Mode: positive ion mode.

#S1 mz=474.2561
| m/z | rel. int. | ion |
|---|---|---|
| 222.1127 | 100 | C12H16NO3+ from *CCCNC(=O)CCc1ccc(O)c(O)c1 |
| 221.1296 | 15 | C12H17N2O2+ |
| 123.0471 | 11 |  |
| 165.0567 | 11 | C12H7N+• |
| 474.2584 | 10 | precursor |
| 223.1154 | 10 |  |
| 293.1867 | 9 | C16H25N2O3+ |
| 236.1286 | 6 | C13H18NO3+ from *CCCCNC(=O)CCc1ccc(O)c(O)c1 |
| 292.2008 | 6 | C16H26N3O2+ |
| 457.2325 | 5 | C25H33N2O6+ loss of NH3 |
| 310.2122 | 5 | C16H28N3O3+ |
| 239.1407 | 3 |  |
| 112.1171 | 3 |  |
| 294.1912 | 2 |  |
| 110.0756 | 2 |  |
Assignment: [M+H]+ of C25H35N3O6, probably Di-dihydrocaffeoyl spermidine, O=C(CCc1ccc(O)c(O)c1)NCCCCNCCCNC(=O)CCc1ccc(O)c(O)c1. Class: Phenols. Retention 188 s.
Structure candidates for C25H35N3O6 [M+H]+, most likely first: Di-dihydrocaffeoyl spermidine, O=C(CCc1ccc(O)c(O)c1)NCCCCNCCCNC(=O)CCc1ccc(O)c(O)c1, p=0.79 | NCCCCN(CCCNC(=O)CCc1ccc(O)c(O)c1)C(=O)CCc1ccc(O)c(O)c1, p=0.06 | NCCCNCCCCN(C(=O)CCc1ccc(O)c(O)c1)C(=O)CCc1ccc(O)c(O)c1, p=0.03 | NCCCN(CCCCNC(=O)CCc1ccc(O)c(O)c1)C(=O)CCc1ccc(O)c(O)c1, p=0.03 | not listed, p=0.09

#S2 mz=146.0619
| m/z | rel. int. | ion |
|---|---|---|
| 128.0529 | 100 | C6H10NS+ loss of H2O |
| 129.0493 | 57 |  |
| 146.0637 | 36 | precursor |
| 91.0587 | 30 | C4H11S+ loss of C2HNO |
| 119.0520 | 29 | C5H11OS+ loss of HCN |
| 89.0420 | 24 | C4H9S+ loss of C2H3NO |
| 101.0426 | 24 | C5H9S+ loss of CH3NO |
| 132.0496 | 16 |  |
| 118.0664 | 15 |  |
| 102.0456 | 14 |  |
| 90.0501 | 11 |  |
| 104.0515 | 9 |  |
| 117.0609 | 8 |  |
| 127.0432 | 7 |  |
| 130.0442 | 7 |  |
| 74.0229 | 7 |  |
| 77.0440 | 6 |  |
| 131.0494 | 5 |  |
| 144.0431 | 4 |  |
| 120.0585 | 4 |  |
| 73.0113 | 4 |  |
| 76.0340 | 4 |  |
| 142.0707 | 4 |  |
| 119.0884 | 4 |  |
| 103.0449 | 3 |  |
Assignment: Ion formula probably C6H12NOS+. The call may need more than this one scan. Retention 194 s.

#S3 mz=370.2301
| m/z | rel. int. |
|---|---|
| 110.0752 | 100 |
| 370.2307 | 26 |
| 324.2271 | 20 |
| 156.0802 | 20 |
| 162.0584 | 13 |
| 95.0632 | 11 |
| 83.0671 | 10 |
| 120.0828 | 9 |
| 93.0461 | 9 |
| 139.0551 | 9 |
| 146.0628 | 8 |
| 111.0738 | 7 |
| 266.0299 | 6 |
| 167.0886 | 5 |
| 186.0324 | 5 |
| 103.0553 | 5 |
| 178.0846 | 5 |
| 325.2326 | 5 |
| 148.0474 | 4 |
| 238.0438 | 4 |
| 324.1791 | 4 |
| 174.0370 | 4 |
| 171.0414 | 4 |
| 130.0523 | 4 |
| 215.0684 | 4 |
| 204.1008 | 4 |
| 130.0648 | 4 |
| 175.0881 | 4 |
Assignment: Ion formula probably C18H32N3O5+. A better scan would help confirm this. Much of the strong signal is not assigned to this ion. Retention 195 s.

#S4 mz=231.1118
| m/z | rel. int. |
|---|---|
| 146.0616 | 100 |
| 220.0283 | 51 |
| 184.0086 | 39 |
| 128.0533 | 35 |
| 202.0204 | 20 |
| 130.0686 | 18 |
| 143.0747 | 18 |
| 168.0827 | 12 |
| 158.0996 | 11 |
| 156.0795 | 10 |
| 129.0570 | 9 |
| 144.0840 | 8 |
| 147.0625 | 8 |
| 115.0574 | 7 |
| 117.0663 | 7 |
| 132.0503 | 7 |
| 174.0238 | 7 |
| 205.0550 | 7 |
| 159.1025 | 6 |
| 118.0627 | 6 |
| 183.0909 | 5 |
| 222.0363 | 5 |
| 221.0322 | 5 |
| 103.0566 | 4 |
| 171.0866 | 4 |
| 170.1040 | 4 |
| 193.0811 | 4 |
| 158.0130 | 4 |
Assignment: Ion formula C13H15N2O2+; adduct and structure open. A better scan would help confirm this. Much of the strong signal is not assigned to this ion. Retention 190 s.

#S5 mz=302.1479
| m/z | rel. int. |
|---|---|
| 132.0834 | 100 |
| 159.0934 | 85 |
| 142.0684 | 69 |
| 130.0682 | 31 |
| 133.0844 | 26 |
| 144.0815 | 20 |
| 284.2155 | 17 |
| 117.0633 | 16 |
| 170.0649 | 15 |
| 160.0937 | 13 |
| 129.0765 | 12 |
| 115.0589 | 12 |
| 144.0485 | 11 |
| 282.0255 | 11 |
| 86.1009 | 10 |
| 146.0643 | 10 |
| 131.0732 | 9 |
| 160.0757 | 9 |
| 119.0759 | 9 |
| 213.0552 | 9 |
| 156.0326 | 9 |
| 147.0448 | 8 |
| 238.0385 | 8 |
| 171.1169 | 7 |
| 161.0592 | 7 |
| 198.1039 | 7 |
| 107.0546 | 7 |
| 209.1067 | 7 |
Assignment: Ion formula probably C16H20N3O3+. Much of the strong signal is not assigned to this ion. Retention 198 s.

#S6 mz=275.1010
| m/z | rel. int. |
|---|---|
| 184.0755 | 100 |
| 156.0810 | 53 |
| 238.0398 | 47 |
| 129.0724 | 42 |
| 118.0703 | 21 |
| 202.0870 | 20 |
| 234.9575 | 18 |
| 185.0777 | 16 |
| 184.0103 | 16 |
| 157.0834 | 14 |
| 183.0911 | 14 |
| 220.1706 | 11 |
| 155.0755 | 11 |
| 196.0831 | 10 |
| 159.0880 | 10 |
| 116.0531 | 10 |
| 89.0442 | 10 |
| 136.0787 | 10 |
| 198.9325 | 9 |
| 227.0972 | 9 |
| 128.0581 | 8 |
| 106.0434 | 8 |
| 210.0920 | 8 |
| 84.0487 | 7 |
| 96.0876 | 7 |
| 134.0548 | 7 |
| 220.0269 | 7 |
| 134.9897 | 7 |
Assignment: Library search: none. Formula: undetermined. By mass alone: 156.0810 C11H10N+. Retention 195 s.

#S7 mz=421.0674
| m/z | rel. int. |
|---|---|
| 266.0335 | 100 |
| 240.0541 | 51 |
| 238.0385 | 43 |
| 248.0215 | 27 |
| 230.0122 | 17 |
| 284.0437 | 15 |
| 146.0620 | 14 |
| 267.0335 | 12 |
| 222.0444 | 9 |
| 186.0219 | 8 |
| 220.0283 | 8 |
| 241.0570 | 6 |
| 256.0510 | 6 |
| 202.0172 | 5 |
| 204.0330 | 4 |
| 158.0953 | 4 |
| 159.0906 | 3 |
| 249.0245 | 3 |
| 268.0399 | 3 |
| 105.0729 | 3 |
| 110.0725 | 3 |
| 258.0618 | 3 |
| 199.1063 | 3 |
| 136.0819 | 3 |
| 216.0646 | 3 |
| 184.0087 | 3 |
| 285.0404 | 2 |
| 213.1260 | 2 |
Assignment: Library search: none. Formula candidates: C18H17N2O8S+ (score 0.26, explains 92%). Retention 192 s.

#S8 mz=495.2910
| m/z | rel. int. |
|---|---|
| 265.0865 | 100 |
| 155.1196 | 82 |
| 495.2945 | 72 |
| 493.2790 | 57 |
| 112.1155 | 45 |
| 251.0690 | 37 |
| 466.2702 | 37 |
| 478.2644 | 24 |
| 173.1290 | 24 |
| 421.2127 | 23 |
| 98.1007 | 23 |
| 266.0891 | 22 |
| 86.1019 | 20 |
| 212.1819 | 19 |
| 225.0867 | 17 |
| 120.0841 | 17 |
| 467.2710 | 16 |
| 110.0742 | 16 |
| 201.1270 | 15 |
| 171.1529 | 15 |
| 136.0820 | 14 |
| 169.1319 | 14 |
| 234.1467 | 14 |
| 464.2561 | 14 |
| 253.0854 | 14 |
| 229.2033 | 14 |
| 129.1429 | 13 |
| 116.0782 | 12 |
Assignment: Ion formula probably C28H39N4O4+. A better scan would help confirm this. Retention 198 s.

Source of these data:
Organism: Mus musculus
Mass spectrometer: maXis 4G
Time: time point 1
Material: feces
Extract: methanol-water (7:3)
Treatment: vehicle
Title: Bile acids gavage experiment
